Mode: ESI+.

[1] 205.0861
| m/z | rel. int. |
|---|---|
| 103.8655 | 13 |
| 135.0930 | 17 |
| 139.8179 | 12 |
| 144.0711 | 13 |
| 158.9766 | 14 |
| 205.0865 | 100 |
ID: Best ion formula, uncertain: C12H13O3+. tR 1821 s.

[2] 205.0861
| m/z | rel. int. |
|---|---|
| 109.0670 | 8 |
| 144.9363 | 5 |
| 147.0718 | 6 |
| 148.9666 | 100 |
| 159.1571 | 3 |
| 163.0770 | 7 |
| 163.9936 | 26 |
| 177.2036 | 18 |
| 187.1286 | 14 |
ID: Best ion formula, uncertain: C12H13O3+. This scan alone may not settle the call. Some main peaks are unassigned, so the spectrum may be mixed. tR 1821 s.

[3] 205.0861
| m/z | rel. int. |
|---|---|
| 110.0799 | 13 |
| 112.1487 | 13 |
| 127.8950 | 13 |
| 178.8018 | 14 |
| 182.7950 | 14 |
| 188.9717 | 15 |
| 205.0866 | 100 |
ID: Ion formula C12H13O3+; adduct and structure open. This scan alone may not settle the call. tR 1776 s.

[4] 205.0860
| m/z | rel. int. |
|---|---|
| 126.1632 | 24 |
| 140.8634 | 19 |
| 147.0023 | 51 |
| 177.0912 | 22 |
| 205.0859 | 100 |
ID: Best ion formula, uncertain: C12H13O3+. This scan alone may not settle the call. tR 1799 s.

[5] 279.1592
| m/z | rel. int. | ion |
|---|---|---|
| 149.0236 | 100 | C8H5O3+ |
ID: C16H23O4+; most likely C16H22O4 as [M+H]+. No structure assigned. Likely class: Benzene and substituted derivatives. This scan alone may not settle the call. (p = 0.73). tR 1817 s.
Candidates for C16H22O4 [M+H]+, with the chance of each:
Dibutyl phthalate, CCCCOC(=O)c1ccccc1C(=O)OCCCC 0.27
Octyl hydrogen phthalate, CCCCCCCCOC(=O)c1ccccc1C(=O)O 0.05
Diisobutyl phthalate, CC(C)COC(=O)c1ccccc1C(=O)OCC(C)C 0.05
not listed 0.63

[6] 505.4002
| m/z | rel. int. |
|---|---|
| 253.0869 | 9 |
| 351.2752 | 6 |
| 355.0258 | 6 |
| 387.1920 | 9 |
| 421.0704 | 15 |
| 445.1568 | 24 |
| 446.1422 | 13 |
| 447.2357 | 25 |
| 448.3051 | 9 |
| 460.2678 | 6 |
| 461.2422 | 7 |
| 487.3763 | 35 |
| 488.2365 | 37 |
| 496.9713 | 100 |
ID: Best ion formula, uncertain: C30H53N2O4+. This scan alone may not settle the call. tR 1791 s.

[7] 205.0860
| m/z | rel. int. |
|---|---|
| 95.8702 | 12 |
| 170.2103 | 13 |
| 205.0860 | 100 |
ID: Best ion formula, uncertain: C12H13O3+. This scan alone may not settle the call. tR 1750 s.

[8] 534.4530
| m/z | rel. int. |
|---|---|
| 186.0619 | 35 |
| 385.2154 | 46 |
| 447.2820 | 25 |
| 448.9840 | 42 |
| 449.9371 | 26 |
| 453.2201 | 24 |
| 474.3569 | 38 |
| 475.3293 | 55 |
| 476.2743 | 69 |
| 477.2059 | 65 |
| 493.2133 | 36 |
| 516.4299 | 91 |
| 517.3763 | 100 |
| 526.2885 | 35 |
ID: Best ion formula, uncertain: C33H60NO4+. This scan alone may not settle the call. Some main peaks are unassigned, so the spectrum may be mixed. tR 1759 s.

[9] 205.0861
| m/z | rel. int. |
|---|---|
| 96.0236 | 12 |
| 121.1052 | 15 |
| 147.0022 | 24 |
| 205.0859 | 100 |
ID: Ion formula C12H13O3+; adduct and structure open. This scan alone may not settle the call. tR 1763 s.

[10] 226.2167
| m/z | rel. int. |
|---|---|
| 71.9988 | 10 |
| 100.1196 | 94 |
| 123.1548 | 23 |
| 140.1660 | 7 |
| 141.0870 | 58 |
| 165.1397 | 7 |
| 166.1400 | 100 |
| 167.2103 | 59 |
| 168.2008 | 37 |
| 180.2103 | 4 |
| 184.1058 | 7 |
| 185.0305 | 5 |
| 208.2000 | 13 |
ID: Best ion formula, uncertain: C14H28NO+. This scan alone may not settle the call. Some main peaks are unassigned, so the spectrum may be mixed. tR 1820 s.

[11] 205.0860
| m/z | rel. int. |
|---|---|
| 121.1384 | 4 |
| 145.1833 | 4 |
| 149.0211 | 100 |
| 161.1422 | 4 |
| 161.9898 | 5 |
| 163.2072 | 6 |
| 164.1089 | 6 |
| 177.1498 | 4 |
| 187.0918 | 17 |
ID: Ion formula C12H13O3+; adduct and structure open. This scan alone may not settle the call. Some main peaks are unassigned, so the spectrum may be mixed. tR 1726 s.

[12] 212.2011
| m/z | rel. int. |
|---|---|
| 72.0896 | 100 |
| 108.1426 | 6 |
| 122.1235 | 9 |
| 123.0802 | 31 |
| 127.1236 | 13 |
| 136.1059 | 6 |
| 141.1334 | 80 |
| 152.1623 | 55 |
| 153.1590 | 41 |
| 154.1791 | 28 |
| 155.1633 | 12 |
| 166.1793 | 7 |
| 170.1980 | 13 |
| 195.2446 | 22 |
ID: Best ion formula, uncertain: C13H26NO+. Some main peaks are unassigned, so the spectrum may be mixed. tR 1823 s.

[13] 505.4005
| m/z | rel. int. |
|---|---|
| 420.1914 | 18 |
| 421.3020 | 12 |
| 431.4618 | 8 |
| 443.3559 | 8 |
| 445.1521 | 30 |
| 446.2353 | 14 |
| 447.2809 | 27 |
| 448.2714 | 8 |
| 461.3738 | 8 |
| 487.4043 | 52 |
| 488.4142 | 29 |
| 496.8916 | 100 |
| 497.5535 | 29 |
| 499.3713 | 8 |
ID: Best ion formula, uncertain: C30H53N2O4+. This scan alone may not settle the call. Some main peaks are unassigned, so the spectrum may be mixed. tR 1780 s.

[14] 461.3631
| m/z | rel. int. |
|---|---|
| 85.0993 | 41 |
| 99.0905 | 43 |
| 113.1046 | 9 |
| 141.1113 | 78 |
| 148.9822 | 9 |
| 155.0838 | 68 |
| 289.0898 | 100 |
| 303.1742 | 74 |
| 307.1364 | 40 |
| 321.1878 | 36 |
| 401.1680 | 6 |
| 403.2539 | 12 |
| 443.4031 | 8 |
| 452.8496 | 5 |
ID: Best ion formula, uncertain: C29H49O4+. Another ion of the same compound would help confirm this. Some main peaks are unassigned, so the spectrum may be mixed. tR 1781 s.

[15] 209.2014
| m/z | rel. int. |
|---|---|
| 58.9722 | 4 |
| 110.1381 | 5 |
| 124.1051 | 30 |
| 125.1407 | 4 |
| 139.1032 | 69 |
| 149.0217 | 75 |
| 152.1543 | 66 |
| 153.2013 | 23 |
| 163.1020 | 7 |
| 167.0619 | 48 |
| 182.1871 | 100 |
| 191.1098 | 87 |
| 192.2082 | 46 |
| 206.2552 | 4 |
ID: Ion formula C13H25N2+; adduct and structure open. This scan alone may not settle the call. Some main peaks are unassigned, so the spectrum may be mixed. tR 1785 s.

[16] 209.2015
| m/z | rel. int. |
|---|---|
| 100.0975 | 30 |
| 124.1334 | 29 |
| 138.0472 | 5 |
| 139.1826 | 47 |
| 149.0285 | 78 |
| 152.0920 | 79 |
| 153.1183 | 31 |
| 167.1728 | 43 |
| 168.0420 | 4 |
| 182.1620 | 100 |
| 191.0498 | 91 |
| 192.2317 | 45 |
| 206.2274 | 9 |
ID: Reads as siloxane background ion. This scan alone may not settle the call. (p = 0.92). tR 1762 s.

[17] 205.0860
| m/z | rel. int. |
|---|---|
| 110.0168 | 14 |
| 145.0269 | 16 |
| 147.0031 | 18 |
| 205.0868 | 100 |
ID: Best ion formula, uncertain: C12H13O3+. tR 1725 s.

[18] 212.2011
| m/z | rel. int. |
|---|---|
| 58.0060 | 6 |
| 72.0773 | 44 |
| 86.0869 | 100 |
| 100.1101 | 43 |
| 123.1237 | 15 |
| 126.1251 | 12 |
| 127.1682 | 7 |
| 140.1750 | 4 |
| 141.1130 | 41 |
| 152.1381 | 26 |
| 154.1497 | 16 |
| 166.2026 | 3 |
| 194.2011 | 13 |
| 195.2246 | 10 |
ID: Best ion formula, uncertain: C13H26NO+. Some main peaks are unassigned, so the spectrum may be mixed. tR 1766 s.

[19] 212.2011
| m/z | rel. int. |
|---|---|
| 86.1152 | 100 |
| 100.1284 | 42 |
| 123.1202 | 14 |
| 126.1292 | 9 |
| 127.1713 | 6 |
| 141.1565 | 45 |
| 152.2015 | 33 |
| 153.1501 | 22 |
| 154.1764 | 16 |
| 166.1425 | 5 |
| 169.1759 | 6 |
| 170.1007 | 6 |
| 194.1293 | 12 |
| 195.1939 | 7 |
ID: Best ion formula, uncertain: C13H26NO+. Some main peaks are unassigned, so the spectrum may be mixed. tR 1812 s.

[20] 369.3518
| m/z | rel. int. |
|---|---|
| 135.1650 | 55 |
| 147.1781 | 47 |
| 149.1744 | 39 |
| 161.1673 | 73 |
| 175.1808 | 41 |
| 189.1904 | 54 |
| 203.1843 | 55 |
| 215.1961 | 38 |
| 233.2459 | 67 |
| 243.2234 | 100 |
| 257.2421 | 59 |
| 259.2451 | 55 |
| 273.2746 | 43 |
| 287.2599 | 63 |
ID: Best ion formula, uncertain: C27H45+. This scan alone may not settle the call. Some main peaks are unassigned, so the spectrum may be mixed. tR 1732 s.

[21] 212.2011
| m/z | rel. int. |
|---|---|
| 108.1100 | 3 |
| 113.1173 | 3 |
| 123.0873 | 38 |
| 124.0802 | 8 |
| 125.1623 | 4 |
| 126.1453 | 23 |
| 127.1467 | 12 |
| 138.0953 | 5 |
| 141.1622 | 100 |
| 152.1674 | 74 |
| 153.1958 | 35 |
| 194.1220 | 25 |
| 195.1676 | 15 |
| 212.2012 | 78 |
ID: Best ion formula, uncertain: C13H26NO+. Some main peaks are unassigned, so the spectrum may be mixed. tR 1789 s.

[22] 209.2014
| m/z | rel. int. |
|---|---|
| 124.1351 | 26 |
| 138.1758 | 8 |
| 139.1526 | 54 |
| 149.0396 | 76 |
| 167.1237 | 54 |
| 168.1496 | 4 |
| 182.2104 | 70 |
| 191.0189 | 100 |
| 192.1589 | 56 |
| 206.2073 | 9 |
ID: Best ion formula, uncertain: C13H25N2+. This scan alone may not settle the call. Some main peaks are unassigned, so the spectrum may be mixed. tR 1733 s.

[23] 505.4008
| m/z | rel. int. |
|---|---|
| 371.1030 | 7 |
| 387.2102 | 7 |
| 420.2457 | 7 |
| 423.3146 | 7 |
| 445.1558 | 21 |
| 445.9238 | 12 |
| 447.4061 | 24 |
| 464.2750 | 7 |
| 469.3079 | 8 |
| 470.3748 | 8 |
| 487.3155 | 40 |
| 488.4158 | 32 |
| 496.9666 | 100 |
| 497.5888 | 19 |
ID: Best ion formula, uncertain: C30H53N2O4+. This scan alone may not settle the call. Some main peaks are unassigned, so the spectrum may be mixed. tR 1757 s.

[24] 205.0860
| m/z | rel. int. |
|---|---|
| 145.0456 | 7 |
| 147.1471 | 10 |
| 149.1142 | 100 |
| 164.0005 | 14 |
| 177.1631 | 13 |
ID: Best ion formula, uncertain: C12H13O3+. This scan alone may not settle the call. Some main peaks are unassigned, so the spectrum may be mixed. tR 1750 s.

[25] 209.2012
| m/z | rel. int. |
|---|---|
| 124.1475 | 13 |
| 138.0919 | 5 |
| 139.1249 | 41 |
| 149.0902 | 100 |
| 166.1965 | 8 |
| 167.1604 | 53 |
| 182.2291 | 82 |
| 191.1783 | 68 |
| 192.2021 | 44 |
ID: Best ion formula, uncertain: C13H25N2+. This scan alone may not settle the call. Some main peaks are unassigned, so the spectrum may be mixed. tR 1743 s.

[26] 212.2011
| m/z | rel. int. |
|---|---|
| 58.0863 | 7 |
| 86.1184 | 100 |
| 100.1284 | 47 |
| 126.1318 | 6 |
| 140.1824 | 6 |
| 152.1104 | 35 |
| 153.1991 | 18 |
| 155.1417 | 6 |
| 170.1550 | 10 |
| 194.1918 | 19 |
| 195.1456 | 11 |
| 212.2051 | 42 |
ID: Best ion formula, uncertain: C13H26NO+. This scan alone may not settle the call. Some main peaks are unassigned, so the spectrum may be mixed. tR 1778 s.

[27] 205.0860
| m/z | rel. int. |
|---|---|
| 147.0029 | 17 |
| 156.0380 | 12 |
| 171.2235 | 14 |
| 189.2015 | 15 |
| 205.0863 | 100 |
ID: Best ion formula, uncertain: C12H13O3+. tR 1787 s.

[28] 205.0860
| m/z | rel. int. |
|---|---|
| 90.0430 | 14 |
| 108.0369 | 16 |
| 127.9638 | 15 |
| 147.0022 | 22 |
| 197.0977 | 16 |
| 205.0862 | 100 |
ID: Best ion formula, uncertain: C12H13O3+. This scan alone may not settle the call. tR 1808 s.

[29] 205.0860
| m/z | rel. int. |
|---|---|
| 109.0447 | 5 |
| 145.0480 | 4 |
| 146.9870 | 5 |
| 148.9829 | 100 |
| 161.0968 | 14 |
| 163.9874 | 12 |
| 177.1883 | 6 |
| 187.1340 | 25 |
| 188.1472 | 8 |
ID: Best ion formula, uncertain: C12H13O3+. This scan alone may not settle the call. Some main peaks are unassigned, so the spectrum may be mixed. tR 1799 s.

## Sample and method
Mass spectrometer: LTQ Velos ETD
Run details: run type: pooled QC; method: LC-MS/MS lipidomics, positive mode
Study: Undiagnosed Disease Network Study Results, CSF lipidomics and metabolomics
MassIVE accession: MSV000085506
